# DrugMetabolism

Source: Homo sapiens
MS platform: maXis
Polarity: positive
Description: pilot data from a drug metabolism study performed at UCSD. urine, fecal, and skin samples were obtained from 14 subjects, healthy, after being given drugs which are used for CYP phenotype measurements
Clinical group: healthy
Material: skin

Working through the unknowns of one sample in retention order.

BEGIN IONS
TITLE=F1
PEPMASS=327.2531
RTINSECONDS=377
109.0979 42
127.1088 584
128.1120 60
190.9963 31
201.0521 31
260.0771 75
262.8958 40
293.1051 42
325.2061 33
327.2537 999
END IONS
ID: Best ion formula, uncertain: C19H35O4+. This scan alone may not settle the call.

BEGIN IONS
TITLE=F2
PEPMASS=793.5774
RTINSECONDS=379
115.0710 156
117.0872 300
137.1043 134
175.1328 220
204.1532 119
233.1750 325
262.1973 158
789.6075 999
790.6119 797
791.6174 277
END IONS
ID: Best ion formula, uncertain: C44H83NaO8P+. This ion alone may not settle the call. Much of the strong signal is not assigned to this ion.

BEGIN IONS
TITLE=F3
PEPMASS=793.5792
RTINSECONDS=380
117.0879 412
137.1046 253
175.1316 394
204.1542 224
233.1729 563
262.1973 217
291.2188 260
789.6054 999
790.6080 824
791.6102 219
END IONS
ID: Best ion formula, uncertain: C44H83NaO8P+. This ion alone may not settle the call. Much of the strong signal is not assigned to this ion.

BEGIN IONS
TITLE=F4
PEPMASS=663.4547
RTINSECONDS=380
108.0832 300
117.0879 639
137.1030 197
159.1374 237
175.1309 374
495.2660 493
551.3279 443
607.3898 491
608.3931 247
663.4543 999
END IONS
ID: Composition C42H64O4P+; not identified further.

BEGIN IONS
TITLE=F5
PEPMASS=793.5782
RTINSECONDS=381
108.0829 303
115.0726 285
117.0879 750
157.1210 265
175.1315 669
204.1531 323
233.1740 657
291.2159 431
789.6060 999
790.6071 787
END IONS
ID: Best ion formula, uncertain: C44H83NaO8P+. This ion alone may not settle the call. Much of the strong signal is not assigned to this ion.

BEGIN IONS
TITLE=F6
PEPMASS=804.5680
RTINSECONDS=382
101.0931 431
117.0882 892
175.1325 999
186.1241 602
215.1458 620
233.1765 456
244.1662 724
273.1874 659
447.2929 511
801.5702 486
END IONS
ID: Best ion formula, uncertain: C45H79N3O7P+. This ion alone may not settle the call. Estimated probability 0.51.
Peak assignments: m/z 447.2929 C22H44N2O5P+ | m/z 175.1325 C9H19O3+

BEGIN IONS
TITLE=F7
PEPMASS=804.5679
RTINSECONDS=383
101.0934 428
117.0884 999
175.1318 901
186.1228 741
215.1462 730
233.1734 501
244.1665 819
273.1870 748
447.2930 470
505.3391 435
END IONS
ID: Best ion formula, uncertain: C45H79N3O7P+. This ion alone may not settle the call. Estimated probability 0.52.
Peak assignments: m/z 447.2930 C22H44N2O5P+ | m/z 233.1734 C12H25O4+ | m/z 186.1228 C8H16N3O2+ | m/z 175.1318 C9H19O3+

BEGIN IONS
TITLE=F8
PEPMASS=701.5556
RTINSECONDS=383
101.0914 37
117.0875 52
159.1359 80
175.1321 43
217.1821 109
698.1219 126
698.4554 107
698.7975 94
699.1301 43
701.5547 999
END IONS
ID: Best ion formula, uncertain: C40H77O9+. This ion alone may not settle the call.

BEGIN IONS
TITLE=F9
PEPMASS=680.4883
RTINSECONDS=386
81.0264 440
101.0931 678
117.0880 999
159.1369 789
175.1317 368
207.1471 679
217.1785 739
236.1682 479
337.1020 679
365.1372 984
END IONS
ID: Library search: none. No confident formula.

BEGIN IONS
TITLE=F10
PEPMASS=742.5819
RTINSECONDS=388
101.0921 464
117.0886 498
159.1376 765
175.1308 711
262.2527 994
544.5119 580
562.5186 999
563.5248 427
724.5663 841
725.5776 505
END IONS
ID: C42H80NO9+; most likely C42H79NO9 as [M+H]+. No structure assigned. Likely class: Sphingolipids. Estimated probability 0.92.
Peak assignments: m/z 724.5663 C42H78NO8+ loss of H2O | m/z 562.5186 C36H68NO3+ | m/z 544.5119 C36H66NO2+ | m/z 262.2527 C18H32N+ | m/z 175.1308 C9H19O3+ | m/z 159.1376 C9H19O2+

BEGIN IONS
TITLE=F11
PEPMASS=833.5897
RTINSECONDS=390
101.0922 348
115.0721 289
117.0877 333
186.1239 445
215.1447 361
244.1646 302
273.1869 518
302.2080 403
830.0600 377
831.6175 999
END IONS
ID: Best ion formula, uncertain: C48H83NO8P+. What was isolated is the M+1 isotope of that ion. Estimated probability 0.59.

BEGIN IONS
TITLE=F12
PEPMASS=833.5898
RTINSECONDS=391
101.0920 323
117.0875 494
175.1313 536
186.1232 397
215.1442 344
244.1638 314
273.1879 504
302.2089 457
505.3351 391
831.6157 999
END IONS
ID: Best ion formula, uncertain: C48H83NO8P+. What was isolated is the M+1 isotope of that ion.

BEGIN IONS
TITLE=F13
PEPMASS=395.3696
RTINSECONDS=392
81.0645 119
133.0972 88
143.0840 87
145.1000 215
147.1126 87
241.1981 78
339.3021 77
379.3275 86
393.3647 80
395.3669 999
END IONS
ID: Best ion formula, uncertain: C29H47+. This scan alone may not settle the call.

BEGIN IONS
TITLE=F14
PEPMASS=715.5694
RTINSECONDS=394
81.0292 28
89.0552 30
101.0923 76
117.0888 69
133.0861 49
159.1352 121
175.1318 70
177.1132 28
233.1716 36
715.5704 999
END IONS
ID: Best ion formula, uncertain: C44H76NO6+. What was isolated is the M+1 isotope of that ion.

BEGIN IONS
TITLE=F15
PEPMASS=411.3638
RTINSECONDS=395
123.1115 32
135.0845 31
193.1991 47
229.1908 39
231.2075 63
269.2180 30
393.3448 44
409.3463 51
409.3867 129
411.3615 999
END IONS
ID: Best ion formula, uncertain: C29H47O+. This scan alone may not settle the call.

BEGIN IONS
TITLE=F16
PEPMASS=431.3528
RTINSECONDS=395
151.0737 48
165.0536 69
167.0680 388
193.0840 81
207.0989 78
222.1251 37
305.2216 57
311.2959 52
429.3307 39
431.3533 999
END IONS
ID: Best ion formula, uncertain: C28H47O3+. This scan alone may not settle the call. Estimated probability 0.76.
Peak assignments: m/z 431.3533 precursor | m/z 311.2959 C20H39O2+ | m/z 207.0989 C12H15O3+ | m/z 193.0840 C11H13O3+ | m/z 167.0680 C9H11O3+ | m/z 165.0536 C9H9O3+ | m/z 151.0737 C9H11O2+

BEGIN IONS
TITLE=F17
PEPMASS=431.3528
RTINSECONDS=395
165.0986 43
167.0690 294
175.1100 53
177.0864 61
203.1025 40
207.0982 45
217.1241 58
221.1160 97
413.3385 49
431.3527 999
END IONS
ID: Best ion formula, uncertain: C28H47O3+. Estimated probability 0.77.
Peak assignments: m/z 431.3527 precursor | m/z 413.3385 C28H45O2+ loss of H2O | m/z 221.1160 C13H17O3+ | m/z 175.1100 C12H15O+ | m/z 167.0690 C9H11O3+

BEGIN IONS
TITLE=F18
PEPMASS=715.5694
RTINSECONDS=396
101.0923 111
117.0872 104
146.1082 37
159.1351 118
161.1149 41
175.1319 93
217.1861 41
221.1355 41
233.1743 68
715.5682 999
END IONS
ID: Best ion formula, uncertain: C44H76NO6+. What was isolated is the M+1 isotope of that ion.

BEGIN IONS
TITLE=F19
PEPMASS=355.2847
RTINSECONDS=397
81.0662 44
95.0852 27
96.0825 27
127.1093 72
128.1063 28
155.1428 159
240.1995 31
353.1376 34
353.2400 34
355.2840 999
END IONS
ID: Best ion formula, uncertain: C21H39O4+.

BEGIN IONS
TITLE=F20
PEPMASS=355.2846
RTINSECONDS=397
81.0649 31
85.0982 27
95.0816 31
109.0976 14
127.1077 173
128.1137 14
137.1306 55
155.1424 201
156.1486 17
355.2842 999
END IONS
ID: Best ion formula, uncertain: C21H39O4+. This scan alone may not settle the call.

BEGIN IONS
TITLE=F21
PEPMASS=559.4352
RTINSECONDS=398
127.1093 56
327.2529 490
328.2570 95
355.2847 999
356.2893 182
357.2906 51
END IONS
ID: Best ion formula, uncertain: C31H60NO7+.

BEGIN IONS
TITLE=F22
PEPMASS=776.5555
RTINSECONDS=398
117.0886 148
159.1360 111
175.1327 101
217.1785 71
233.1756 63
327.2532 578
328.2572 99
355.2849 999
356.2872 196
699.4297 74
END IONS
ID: Best ion formula, uncertain: C45H79NO7P+. This scan alone may not settle the call. Estimated probability 0.77.
Peak assignments: m/z 355.2849 C21H39O4+ | m/z 327.2532 C19H35O4+ | m/z 233.1756 C12H25O4+ | m/z 217.1785 C12H25O3+ | m/z 175.1327 C9H19O3+ | m/z 159.1360 C9H19O2+

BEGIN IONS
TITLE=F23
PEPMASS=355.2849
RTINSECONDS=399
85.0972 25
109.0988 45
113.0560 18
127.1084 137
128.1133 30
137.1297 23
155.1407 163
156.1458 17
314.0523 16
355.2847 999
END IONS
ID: Best ion formula, uncertain: C21H39O4+. This scan alone may not settle the call.

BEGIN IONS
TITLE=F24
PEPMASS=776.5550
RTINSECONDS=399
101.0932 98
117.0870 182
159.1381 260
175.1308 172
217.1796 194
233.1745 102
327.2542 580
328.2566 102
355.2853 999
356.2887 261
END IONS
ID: Best ion formula, uncertain: C45H79NO7P+. This scan alone may not settle the call. Estimated probability 0.73.
Peak assignments: m/z 233.1745 C12H25O4+ | m/z 217.1796 C12H25O3+ | m/z 175.1308 C9H19O3+ | m/z 159.1381 C9H19O2+

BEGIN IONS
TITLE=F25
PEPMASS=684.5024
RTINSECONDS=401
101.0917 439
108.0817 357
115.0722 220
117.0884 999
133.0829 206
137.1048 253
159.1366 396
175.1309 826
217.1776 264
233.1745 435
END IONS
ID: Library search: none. No confident formula. Small ions: 108.0817 C7H10N+.

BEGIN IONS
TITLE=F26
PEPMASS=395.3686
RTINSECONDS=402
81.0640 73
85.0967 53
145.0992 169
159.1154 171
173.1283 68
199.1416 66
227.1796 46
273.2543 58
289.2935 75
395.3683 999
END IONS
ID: Best ion formula, uncertain: C29H47+. This scan alone may not settle the call.

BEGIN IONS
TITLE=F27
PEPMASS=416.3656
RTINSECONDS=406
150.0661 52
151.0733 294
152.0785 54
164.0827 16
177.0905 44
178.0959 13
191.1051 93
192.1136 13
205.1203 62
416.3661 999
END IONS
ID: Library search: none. Candidate ion formulas, none certain: C26H46N3O+ (score 0.10, explains 83%).

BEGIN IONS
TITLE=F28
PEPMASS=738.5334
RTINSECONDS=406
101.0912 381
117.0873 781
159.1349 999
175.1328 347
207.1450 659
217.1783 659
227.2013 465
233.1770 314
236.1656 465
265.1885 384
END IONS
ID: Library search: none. No confident formula.

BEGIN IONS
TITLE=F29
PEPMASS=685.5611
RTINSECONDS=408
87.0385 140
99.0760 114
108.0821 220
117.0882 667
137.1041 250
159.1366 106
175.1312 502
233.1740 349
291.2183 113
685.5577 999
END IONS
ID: Best ion formula, uncertain: C40H77O8+. This ion alone may not settle the call.

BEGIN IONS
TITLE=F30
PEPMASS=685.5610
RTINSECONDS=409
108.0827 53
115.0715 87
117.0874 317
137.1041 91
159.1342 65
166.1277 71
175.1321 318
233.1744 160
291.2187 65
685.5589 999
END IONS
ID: Best ion formula, uncertain: C40H77O8+. This ion alone may not settle the call.
